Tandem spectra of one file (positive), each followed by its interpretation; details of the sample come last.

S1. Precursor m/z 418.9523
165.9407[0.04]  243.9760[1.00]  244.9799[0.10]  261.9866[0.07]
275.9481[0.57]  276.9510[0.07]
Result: Likely inorganic or metal-containing ion. Eluted at 1.5 min.

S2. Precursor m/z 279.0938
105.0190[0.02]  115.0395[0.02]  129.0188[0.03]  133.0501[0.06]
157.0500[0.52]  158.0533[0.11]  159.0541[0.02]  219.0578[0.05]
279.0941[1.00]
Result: Ion formula probably C18H16OP+. Eluted at 4.4 min.

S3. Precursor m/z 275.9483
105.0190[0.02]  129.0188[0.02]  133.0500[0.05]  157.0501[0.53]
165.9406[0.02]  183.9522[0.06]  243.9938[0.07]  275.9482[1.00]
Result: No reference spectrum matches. No formula scored well. Eluted at 1.5 min.

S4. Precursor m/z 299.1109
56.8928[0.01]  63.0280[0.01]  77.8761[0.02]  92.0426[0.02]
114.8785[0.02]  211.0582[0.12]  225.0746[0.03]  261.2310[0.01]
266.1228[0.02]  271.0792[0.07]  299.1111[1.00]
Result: Tentatively Triethyl citrate, CCOC(=O)CC(O)(CC(=O)OCC)C(=O)OCC (C12H20O7, [M+Na]+). A better scan would help confirm this. Eluted at 3.5 min.
Assigned peaks: 299.1111: C12H20NaO7+ (precursor); 271.0792: C10H16NaO7+; 225.0746: C9H14NaO5+; 211.0582: C8H12NaO5+
Possible structures for C12H20O7 [M+Na]+ (probability): 0.57 Triethyl citrate, CCOC(=O)CC(O)(CC(=O)OCC)C(=O)OCC; 0.43 something else

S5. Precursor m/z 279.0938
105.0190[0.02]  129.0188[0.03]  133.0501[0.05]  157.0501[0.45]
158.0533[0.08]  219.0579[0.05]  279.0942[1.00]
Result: Ion formula probably C18H16OP+. Eluted at 1.1 min.

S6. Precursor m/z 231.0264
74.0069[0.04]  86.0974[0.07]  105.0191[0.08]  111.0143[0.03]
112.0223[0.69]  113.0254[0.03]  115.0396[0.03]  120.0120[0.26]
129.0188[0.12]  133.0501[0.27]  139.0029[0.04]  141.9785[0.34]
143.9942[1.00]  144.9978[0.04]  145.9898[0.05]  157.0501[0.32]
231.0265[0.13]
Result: Tentatively 2-amino-3-(pyridin-2-yldisulfanyl)propanoic acid, NC(CSSc1ccccn1)C(=O)O or a related isomer (C8H10N2O2S2, [M+H]+). Eluted at 1.5 min.
Assigned peaks: 231.0265: C8H11N2O2S2+ (precursor); 143.9942: C5H6NS2+; 141.9785: C5H4NS2+; 120.0120: C3H6NO2S+; 112.0223: C5H6NS+; 74.0069: C2H4NS+
Possible structures for C8H10N2O2S2 [M+H]+ (probability): 0.42 2-amino-3-(pyridin-2-yldisulfanyl)propanoic acid, NC(CSSc1ccccn1)C(=O)O; 0.58 something else

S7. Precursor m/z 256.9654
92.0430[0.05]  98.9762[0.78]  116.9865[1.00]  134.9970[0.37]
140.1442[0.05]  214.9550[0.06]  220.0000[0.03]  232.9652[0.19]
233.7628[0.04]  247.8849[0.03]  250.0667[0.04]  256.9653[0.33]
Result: Likely inorganic or metal-containing ion. Eluted at 2.1 min.

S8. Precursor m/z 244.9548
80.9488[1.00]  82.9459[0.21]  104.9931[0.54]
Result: Likely inorganic or metal-containing ion. Eluted at 1.2 min.

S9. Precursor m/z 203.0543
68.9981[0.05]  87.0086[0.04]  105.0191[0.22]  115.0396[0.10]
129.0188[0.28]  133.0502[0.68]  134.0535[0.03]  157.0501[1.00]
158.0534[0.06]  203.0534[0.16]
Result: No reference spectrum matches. No formula scored well. By mass alone: 157.0501 C7H9O4+, 133.0502 C5H9O4+, 129.0188 C5H5O4+, 115.0396 C5H7O3+, 105.0191 C3H5O4+. Eluted at 1.3 min.

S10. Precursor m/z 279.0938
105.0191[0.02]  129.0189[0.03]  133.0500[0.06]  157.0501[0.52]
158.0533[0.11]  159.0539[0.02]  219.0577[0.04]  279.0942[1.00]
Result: Ion formula probably C18H16OP+. Eluted at 3.5 min.

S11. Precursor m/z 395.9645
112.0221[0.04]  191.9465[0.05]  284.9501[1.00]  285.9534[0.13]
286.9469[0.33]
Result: Likely inorganic or metal-containing ion. Eluted at 2.1 min.

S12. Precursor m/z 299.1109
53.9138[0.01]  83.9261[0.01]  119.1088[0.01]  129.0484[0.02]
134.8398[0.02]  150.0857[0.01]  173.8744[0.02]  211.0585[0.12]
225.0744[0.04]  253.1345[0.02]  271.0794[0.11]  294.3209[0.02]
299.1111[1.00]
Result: [M+Na]+ of C12H20O7, probably Triethyl citrate, CCOC(=O)CC(O)(CC(=O)OCC)C(=O)OCC. A better scan would help confirm this. Eluted at 2.8 min.
Assigned peaks: 299.1111: C12H20NaO7+ (precursor); 271.0794: C10H16NaO7+; 225.0744: C9H14NaO5+; 211.0585: C8H12NaO5+
Possible structures for C12H20O7 [M+Na]+ (probability): 0.83 Triethyl citrate, CCOC(=O)CC(O)(CC(=O)OCC)C(=O)OCC; 0.17 something else

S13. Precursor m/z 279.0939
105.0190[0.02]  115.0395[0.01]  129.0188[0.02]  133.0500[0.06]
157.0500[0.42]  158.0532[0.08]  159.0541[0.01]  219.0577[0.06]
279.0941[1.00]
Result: Ion formula probably C18H16OP+. Eluted at 0.8 min.

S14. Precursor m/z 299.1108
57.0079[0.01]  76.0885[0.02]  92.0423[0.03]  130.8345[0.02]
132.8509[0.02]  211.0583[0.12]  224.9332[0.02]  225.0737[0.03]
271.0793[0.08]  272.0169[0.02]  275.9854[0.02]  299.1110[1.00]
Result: Tentatively Triethyl citrate, CCOC(=O)CC(O)(CC(=O)OCC)C(=O)OCC (C12H20O7, [M+Na]+). A better scan would help confirm this. Eluted at 1.9 min.
Assigned peaks: 299.1110: C12H20NaO7+ (precursor); 271.0793: C10H16NaO7+; 225.0737: C9H14NaO5+; 211.0583: C8H12NaO5+
Possible structures for C12H20O7 [M+Na]+ (probability): 0.63 Triethyl citrate, CCOC(=O)CC(O)(CC(=O)OCC)C(=O)OCC; 0.37 something else

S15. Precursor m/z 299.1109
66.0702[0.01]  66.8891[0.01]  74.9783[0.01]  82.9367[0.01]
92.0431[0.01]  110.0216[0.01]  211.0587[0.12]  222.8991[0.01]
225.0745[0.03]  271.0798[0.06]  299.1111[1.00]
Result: [M+Na]+ of C12H20O7, probably Triethyl citrate, CCOC(=O)CC(O)(CC(=O)OCC)C(=O)OCC. Eluted at 3.1 min.
Assigned peaks: 299.1111: C12H20NaO7+ (precursor); 271.0798: C10H16NaO7+; 225.0745: C9H14NaO5+; 211.0587: C8H12NaO5+
Possible structures for C12H20O7 [M+Na]+ (probability): 0.89 Triethyl citrate, CCOC(=O)CC(O)(CC(=O)OCC)C(=O)OCC; 0.11 something else

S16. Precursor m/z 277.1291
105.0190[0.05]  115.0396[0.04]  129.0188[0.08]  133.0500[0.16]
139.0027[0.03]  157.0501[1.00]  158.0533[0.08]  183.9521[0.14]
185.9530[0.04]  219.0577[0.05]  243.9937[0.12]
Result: [M+H]+ of C12H20O7; probably Triethyl citrate, CCOC(=O)CC(O)(CC(=O)OCC)C(=O)OCC or a near isomer. Eluted at 1.5 min.
Assigned peaks: 157.0501: C7H9O4+; 133.0500: C5H9O4+; 129.0188: C5H5O4+; 115.0396: C5H7O3+; 105.0190: C3H5O4+
Possible structures for C12H20O7 [M+H]+ (probability): 0.37 Triethyl citrate, CCOC(=O)CC(O)(CC(=O)OCC)C(=O)OCC; 0.63 something else

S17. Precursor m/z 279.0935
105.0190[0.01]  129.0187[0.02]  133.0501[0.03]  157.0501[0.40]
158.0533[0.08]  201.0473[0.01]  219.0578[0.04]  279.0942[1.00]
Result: Ion formula probably C18H16OP+. Eluted at 0.0 min.

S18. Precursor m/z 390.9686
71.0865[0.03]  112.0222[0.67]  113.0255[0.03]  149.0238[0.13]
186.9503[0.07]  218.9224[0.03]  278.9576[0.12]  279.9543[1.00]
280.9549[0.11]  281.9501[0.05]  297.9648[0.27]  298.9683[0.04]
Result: Likely inorganic or metal-containing ion. Eluted at 2.1 min.

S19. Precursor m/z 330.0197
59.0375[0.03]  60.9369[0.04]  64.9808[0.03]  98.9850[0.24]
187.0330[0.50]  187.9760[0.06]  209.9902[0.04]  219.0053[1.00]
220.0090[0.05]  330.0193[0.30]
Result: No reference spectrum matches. No formula scored well. Eluted at 1.5 min.

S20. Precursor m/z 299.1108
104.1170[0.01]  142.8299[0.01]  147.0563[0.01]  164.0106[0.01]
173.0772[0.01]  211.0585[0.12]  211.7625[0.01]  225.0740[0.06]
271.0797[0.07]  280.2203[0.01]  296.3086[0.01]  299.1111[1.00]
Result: [M+Na]+ of C12H20O7, probably Triethyl citrate, CCOC(=O)CC(O)(CC(=O)OCC)C(=O)OCC. Likely class: Carboxylic acids and derivatives. Eluted at 4.6 min.
Assigned peaks: 299.1111: C12H20NaO7+ (precursor); 271.0797: C10H16NaO7+; 225.0740: C9H14NaO5+; 211.0585: C8H12NaO5+
Possible structures for C12H20O7 [M+Na]+ (probability): 0.89 Triethyl citrate, CCOC(=O)CC(O)(CC(=O)OCC)C(=O)OCC; 0.11 something else

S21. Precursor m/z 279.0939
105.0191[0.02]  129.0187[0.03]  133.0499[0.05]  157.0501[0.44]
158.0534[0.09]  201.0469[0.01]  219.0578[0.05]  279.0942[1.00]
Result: Ion formula probably C18H16OP+. Eluted at 1.7 min.

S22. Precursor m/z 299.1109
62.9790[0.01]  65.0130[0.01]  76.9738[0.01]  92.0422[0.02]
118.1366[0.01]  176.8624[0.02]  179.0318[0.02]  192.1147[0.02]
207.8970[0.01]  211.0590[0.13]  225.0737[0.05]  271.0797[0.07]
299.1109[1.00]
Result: [M+Na]+ of C12H20O7, probably Triethyl citrate, CCOC(=O)CC(O)(CC(=O)OCC)C(=O)OCC. Eluted at 2.4 min.
Assigned peaks: 299.1109: C12H20NaO7+ (precursor); 271.0797: C10H16NaO7+; 225.0737: C9H14NaO5+; 211.0590: C8H12NaO5+; 179.0318: C7H8NaO4+
Possible structures for C12H20O7 [M+Na]+ (probability): 0.89 Triethyl citrate, CCOC(=O)CC(O)(CC(=O)OCC)C(=O)OCC; 0.11 something else

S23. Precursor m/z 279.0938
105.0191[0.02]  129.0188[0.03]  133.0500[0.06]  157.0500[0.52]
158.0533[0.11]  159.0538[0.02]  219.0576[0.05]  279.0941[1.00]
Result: Ion formula probably C18H16OP+. Eluted at 2.4 min.

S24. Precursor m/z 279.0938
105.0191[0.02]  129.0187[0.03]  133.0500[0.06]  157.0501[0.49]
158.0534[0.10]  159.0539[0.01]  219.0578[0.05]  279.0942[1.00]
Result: Ion formula probably C18H16OP+. Eluted at 2.8 min.

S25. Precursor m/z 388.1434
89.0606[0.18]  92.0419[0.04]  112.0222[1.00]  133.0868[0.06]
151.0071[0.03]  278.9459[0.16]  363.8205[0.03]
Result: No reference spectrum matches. Ranked ion formulas (unconfirmed): C17H26NO7S+ (score 0.19, explains 39%). By mass alone: 133.0868 C6H13O3+. Eluted at 1.5 min.

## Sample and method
Organism or sample type: Homo sapiens
MS platform: Q Exactive
This injection: material: cultured cells
Title: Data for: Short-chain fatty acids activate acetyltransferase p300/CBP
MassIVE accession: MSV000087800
